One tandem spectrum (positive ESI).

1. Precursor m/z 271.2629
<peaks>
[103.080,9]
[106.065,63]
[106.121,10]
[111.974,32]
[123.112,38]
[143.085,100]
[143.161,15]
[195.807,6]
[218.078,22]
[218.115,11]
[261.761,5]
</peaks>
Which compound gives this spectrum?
No confident formula. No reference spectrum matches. It comes off at 3.9 min.

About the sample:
Sample origin: Mostuea brunonis
MS platform: Agilent 6530 QTOF
Preparation in this study: Stem alkaloid extract analysed on an Agilent 6530 QTOF.
Material: stem
Method: Agilent 6530 QTOF
Extract: alkaloid extract
Dataset: Mostuea brunonis stem alkaloid extract
